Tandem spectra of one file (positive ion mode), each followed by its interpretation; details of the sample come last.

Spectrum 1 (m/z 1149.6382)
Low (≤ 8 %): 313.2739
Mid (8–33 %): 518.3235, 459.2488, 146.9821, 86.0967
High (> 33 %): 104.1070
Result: By mass alone: 104.1070 C5H14NO+, 86.0967 C5H12N+. Often a marker: 104.1070 (choline); isomers are possible. tR 372 s.

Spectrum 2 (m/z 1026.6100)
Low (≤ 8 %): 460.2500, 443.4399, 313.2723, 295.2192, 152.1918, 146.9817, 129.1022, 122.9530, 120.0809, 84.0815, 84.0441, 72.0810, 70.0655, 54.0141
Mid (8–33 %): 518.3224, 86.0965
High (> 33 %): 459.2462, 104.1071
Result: By mass alone: 129.1022 C6H13N2O+, 120.0809 C8H10N+, 104.1071 C5H14NO+, 86.0965 C5H12N+, 72.0810 C4H10N+, 70.0655 C4H8N+. Often a marker: 104.1071 (choline), 86.0965 (leucine or isoleucine immonium); isomers are possible. tR 375 s.

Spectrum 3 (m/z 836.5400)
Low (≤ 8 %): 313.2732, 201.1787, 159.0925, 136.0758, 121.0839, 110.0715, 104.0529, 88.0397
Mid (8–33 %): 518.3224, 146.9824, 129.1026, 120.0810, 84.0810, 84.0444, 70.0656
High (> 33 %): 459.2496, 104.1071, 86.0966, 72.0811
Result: By mass alone: 136.0758 C8H10NO+, 129.1026 C6H13N2O+, 120.0810 C8H10N+, 110.0715 C5H8N3+, 104.1071 C5H14NO+, 86.0966 C5H12N+, 84.0810 C5H10N+, 84.0444 C4H6NO+, 72.0811 C4H10N+, 70.0656 C4H8N+. Often a marker: 120.0810 (phenylalanine immonium), 104.1071 (choline), 86.0966 (leucine or isoleucine immonium); isomers are possible. tR 376 s.

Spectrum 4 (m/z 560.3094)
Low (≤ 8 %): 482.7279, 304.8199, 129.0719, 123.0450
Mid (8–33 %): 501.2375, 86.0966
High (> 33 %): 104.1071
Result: Likely the lipid LPC 18:1 (C26H52NO7P, [M+K]+). (p = 0.88). tR 377 s.
Peak assignments: 501.2375: C23H43KO7P+ (loss of C3H9N); 123.0450: C7H7O2+; 104.1071: C5H14NO+; 86.0966: C5H12N+

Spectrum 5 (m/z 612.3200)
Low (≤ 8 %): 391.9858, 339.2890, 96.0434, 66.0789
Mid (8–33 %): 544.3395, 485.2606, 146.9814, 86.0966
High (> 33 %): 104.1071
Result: By mass alone: 104.1071 C5H14NO+, 86.0966 C5H12N+. Often a marker: 104.1071 (choline), 86.0966 (leucine or isoleucine immonium); isomers are possible. tR 380 s.

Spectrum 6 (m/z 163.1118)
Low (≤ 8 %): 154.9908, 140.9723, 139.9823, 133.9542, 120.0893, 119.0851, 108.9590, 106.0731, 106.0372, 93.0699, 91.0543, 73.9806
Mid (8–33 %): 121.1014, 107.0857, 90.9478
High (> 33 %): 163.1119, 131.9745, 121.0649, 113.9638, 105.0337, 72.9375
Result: Best ion formula, uncertain: C11H15O+. tR 387 s.

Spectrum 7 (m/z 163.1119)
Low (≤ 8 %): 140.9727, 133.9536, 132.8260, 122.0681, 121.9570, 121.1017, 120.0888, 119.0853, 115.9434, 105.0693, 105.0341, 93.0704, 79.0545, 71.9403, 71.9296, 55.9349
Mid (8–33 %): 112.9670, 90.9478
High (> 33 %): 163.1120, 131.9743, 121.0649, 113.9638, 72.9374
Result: Best ion formula, uncertain: C11H15O+. Much of the strong signal is not assigned to this ion. tR 417 s.

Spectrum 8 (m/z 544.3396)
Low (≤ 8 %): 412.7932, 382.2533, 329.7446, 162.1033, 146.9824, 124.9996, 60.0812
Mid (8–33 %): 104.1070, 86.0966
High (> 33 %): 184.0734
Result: Tentatively the lipid LPC 20:4 (C28H50NO7P, [M+H]+). (p = 0.61). tR 431 s.
Peak assignments: 184.0734: C5H15NO4P+; 104.1070: C5H14NO+; 86.0966: C5H12N+

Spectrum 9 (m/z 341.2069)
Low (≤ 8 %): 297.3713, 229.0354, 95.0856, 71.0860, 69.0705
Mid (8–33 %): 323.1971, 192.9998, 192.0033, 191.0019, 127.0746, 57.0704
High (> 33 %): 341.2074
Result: Best ion formula, uncertain: C17H29N2O5+. The call may need more than this one scan. (p = 0.55). tR 466 s.
Peak assignments: 341.2074: C17H29N2O5+ precursor; 323.1971: C17H27N2O4+ (loss of H2O); 127.0746: C7H11O2+; 95.0856: C7H11+; 71.0860: C5H11+; 69.0705: C5H9+; 57.0704: C4H9+

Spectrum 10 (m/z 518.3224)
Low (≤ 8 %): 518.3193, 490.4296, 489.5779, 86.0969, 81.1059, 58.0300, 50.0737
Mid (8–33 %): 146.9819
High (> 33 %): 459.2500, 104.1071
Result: Likely the lipid LPC 16:0 (C24H50NO7P, [M+Na]+). (p = 0.72). tR 475 s.
Peak assignments: 518.3193: C24H50NNaO7P+ precursor; 459.2500: C21H41NaO7P+ (loss of C3H9N); 146.9819: C2H5NaO4P+; 104.1071: C5H14NO+; 86.0969: C5H12N+

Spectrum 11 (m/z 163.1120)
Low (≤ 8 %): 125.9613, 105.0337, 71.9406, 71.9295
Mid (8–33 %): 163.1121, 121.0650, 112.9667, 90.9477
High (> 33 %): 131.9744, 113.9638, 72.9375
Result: Likely inorganic or metal-containing ion. (p = 0.80). tR 478 s.

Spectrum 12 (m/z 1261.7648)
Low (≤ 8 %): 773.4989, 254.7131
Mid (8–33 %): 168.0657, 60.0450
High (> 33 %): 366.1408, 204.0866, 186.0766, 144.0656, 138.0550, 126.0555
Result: By mass alone: 168.0657 C8H10NO3+, 144.0656 C6H10NO3+, 138.0550 C7H8NO2+, 126.0555 C6H8NO2+, 60.0450 C2H6NO+. tR 493 s.

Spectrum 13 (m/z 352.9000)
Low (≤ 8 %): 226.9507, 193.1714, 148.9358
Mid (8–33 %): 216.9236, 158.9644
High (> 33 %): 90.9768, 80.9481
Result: Likely inorganic or metal-containing ion. (p = 0.80). tR 706 s.

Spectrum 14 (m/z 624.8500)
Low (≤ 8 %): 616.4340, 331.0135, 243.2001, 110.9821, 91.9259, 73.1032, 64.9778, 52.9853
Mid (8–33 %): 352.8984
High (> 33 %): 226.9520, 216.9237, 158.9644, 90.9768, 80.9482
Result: Likely inorganic or metal-containing ion. (p = 0.80). tR 707 s.

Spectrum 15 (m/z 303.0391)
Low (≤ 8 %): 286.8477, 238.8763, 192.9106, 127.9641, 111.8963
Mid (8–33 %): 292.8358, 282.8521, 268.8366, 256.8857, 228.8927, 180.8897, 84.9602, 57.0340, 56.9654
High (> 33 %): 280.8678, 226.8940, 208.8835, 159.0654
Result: Likely inorganic or metal-containing ion. (p = 0.80). tR 719 s.

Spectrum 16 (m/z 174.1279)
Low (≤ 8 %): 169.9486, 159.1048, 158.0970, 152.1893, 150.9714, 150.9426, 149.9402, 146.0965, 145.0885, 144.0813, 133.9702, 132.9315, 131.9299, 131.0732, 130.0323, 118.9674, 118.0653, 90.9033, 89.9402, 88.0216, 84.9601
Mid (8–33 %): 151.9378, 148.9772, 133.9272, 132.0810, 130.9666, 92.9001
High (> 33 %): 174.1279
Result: The ion is C12H16N+. tR 720 s.

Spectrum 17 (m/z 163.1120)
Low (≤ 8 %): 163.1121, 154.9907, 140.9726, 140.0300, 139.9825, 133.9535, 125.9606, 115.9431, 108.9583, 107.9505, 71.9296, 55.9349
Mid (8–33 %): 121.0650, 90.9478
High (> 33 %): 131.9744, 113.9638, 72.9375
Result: Likely inorganic or metal-containing ion. (p = 0.80). tR 724 s.

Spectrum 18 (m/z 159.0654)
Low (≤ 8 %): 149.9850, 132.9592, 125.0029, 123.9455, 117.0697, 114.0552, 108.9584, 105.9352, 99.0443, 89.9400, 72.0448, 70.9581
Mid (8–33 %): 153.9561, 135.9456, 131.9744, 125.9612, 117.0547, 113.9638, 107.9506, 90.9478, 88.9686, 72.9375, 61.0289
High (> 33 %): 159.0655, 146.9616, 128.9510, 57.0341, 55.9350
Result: Best ion formula, uncertain: C7H11O4+. Much of the strong signal is not assigned to this ion. tR 746 s.

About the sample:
Organism or sample type: Mus musculus
Acquired on: Q Exactive
Preparation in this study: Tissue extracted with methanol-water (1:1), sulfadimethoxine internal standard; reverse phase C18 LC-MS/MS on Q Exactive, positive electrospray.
Extract: methanol-water (1:1)
Method: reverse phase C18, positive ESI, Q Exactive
Material: duodenum
Data set: ABX 3D Mouse Plates 1-16
Keywords: 3DMouse
